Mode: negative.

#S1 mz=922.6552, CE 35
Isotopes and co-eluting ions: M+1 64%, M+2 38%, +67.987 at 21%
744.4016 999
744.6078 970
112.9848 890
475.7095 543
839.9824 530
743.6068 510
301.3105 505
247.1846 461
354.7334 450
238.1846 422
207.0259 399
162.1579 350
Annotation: Ion formula probably C52H93NO10P-. This scan alone may not settle the call. Much of the strong signal is not assigned to this ion. It comes off at 9.2 min.

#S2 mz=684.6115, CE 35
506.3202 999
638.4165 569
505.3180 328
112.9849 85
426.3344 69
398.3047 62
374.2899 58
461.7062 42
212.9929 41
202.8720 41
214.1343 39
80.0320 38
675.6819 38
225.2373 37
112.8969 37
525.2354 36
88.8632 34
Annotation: Ion formula probably C41H82NO6-. This scan alone may not settle the call. Much of the strong signal is not assigned to this ion. The spectrum may be mixed. It comes off at 9.2 min.

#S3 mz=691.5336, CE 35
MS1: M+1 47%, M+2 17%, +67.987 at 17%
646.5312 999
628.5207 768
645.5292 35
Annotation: Reads as inorganic or metal-containing ion. This scan alone may not settle the call. (p = 0.78). It comes off at 9.2 min.

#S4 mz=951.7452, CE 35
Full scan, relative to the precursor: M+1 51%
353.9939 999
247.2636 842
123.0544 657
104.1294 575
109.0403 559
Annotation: Ion formula probably C56H101O11-. The selected precursor is its M+2 isotope peak. It comes off at 9.2 min.

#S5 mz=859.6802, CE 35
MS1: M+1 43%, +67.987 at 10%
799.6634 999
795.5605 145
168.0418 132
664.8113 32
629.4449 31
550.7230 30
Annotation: Probably SM 42:1;O2, C47H95N2O6P, as [M+HCOO]-. (p = 0.73). It comes off at 9.2 min.
Peaks: 168.0418 C4H11NO4P-; 799.6634 C46H92N2O6P- (C2H4O2 lost)

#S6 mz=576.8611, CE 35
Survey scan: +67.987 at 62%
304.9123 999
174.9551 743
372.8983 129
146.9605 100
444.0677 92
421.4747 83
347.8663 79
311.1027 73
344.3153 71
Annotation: Reads as inorganic or metal-containing ion. (p = 0.80). It comes off at 9.2 min.

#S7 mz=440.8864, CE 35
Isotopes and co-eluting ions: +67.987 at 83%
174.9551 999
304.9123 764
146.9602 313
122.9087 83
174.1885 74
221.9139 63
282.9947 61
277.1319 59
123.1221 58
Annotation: Reads as inorganic or metal-containing ion. This scan alone may not settle the call. (p = 0.74). It comes off at 9.2 min.

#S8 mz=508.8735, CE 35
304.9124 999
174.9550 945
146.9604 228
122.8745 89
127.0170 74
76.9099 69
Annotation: Reads as inorganic or metal-containing ion. (p = 0.80) The spectrum may be mixed. It comes off at 9.2 min.

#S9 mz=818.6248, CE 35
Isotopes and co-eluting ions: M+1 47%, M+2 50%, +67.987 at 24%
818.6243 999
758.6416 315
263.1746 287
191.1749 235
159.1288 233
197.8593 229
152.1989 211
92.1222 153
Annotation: Tentatively the lipid PE O-39:1 (C44H88NO7P, [M+HCOO]-). This scan alone may not settle the call. (p = 0.67). It comes off at 9.2 min.
Peaks: 263.1746 C13H28O3P-; 818.6243 precursor

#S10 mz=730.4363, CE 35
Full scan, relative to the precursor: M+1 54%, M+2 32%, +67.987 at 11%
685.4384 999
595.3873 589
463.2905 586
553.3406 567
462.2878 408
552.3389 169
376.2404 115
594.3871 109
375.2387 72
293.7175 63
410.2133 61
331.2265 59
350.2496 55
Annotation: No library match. Tentative formulas, best first: C37H64NO13- (score 0.21, explains 96%). It comes off at 9.2 min.

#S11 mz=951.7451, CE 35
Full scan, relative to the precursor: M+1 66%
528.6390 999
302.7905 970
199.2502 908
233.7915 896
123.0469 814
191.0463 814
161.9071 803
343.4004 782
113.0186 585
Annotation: Ion formula probably C56H101O11-. The selected precursor is its M+2 isotope peak. It comes off at 9.2 min.

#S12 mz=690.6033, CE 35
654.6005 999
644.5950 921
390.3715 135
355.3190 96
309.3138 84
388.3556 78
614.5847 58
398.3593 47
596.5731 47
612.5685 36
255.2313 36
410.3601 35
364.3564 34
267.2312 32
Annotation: Ion formula probably C43H80NO5-. (p = 0.79) The spectrum may be mixed. It comes off at 9.3 min.
Peaks: 309.3138 C21H41O-; 355.3190 C22H43O3-; 388.3556 C26H46NO-; 390.3715 C26H48NO-; 398.3593 C24H48NO3-; 596.5731 C41H74NO- (C2H6O4 lost); 614.5847 C41H76NO2- (C2H4O3 lost); 644.5950 C42H78NO3- (CH2O2 lost)

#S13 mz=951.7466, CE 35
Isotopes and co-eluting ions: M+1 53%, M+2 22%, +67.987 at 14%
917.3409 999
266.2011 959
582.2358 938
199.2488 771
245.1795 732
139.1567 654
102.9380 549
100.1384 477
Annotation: Ion formula probably C56H101O11-. The selected precursor is its M+2 isotope peak. It comes off at 9.3 min.

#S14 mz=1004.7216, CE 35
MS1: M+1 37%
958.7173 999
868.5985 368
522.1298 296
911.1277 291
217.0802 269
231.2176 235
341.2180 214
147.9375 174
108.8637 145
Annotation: Ion formula probably C54H102NO15-. This scan alone may not settle the call. (p = 0.73). It comes off at 9.3 min.
Peaks: 341.2180 C15H33O8-; 868.5985 C44H86NO15-; 958.7173 C53H100NO13- (CH2O2 lost)

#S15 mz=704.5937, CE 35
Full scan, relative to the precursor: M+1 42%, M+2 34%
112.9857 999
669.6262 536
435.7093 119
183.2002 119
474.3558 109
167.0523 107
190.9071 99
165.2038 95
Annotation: Ion formula C41H83ClNO5-; adduct and structure open. This scan alone may not settle the call. Much of the strong signal is not assigned to this ion. It comes off at 9.3 min.

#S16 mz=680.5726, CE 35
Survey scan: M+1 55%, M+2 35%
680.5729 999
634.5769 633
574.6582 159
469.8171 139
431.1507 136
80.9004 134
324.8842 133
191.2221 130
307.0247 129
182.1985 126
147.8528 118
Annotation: Reads as inorganic or metal-containing ion. (p = 0.65). It comes off at 9.3 min.

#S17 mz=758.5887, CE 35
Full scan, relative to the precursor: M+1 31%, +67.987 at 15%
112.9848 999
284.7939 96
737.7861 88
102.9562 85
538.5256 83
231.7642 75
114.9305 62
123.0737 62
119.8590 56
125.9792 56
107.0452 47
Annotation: Ion formula probably C44H81NNaO7-. Another ion of the same compound would help confirm this. (p = 0.78). It comes off at 9.3 min.
Peaks: 112.9848 C2H2NaO4-; 125.9792 C2HNNaO4-

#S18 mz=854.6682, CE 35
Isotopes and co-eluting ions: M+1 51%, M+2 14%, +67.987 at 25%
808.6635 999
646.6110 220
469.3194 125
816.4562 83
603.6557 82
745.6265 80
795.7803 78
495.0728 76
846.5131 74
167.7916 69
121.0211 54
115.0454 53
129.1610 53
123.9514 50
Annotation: Ion formula probably C49H92NO10-. This scan alone may not settle the call. (p = 0.71). It comes off at 9.3 min.
Peaks: 646.6110 C42H80NO3-; 745.6265 C47H85O6-; 808.6635 C48H90NO8- (CH2O2 lost)

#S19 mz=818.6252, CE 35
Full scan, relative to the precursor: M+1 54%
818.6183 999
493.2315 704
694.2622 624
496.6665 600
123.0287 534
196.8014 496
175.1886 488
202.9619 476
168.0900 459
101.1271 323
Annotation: Ion formula C45H89NO9P-; adduct and structure open. This scan alone may not settle the call. Much of the strong signal is not assigned to this ion. It comes off at 9.3 min.

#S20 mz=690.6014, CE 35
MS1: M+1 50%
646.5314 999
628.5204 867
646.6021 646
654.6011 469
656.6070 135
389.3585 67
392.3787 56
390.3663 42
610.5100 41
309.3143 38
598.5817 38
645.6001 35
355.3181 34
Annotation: Ion formula probably C43H80NO5-. This scan alone may not settle the call. Much of the strong signal is not assigned to this ion. It comes off at 9.3 min.

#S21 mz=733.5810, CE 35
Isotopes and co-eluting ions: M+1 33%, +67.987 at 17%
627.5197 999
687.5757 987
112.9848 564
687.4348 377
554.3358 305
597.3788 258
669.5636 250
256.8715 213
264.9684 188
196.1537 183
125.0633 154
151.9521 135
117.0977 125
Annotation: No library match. No formula scored well. Precursor loses CH2O2 to 687.5757, CH2O2 + H2O to 669.5636. It comes off at 9.3 min.

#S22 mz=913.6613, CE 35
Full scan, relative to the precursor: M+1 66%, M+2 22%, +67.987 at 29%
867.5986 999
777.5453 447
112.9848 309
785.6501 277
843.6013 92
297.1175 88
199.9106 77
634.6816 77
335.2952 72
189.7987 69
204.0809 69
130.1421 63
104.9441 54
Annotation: Ion formula probably C48H95N2NaO10P-. Another ion of the same compound would help confirm this. (p = 0.84). It comes off at 9.3 min.
Peaks: 112.9848 C2H2NaO4-; 204.0809 C15H10N-; 335.2952 C22H39O2-; 634.6816 C43H88NO-; 867.5986 C47H89NaO10P- (CH6N2 lost)

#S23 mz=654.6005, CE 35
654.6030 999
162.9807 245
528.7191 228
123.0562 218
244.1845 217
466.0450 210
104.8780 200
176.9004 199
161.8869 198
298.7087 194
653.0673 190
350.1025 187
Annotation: Ion formula C40H80NO5-; adduct and structure open. This scan alone may not settle the call. Much of the strong signal is not assigned to this ion. The spectrum may be mixed. It comes off at 9.3 min.

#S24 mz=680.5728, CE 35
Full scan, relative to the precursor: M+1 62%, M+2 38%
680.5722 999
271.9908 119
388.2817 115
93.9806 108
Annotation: Reads as inorganic or metal-containing ion. This scan alone may not settle the call. (p = 0.78). It comes off at 9.3 min.

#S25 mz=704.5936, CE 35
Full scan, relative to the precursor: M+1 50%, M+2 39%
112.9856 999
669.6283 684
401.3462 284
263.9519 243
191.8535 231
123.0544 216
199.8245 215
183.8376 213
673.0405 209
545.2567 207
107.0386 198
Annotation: Ion formula C41H83ClNO5-; adduct and structure open. This scan alone may not settle the call. Much of the strong signal is not assigned to this ion. It comes off at 9.3 min.

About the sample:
Species: Homo sapiens
Mass spectrometer: Obitrap ID-X Tribrid
Sample metadata: clinical group: deceased body donor; method: HILIC, negative ESI, metabolomics; material: tibial bone; time: 834 days post-mortem; decomposition stage: Skeletonised
Data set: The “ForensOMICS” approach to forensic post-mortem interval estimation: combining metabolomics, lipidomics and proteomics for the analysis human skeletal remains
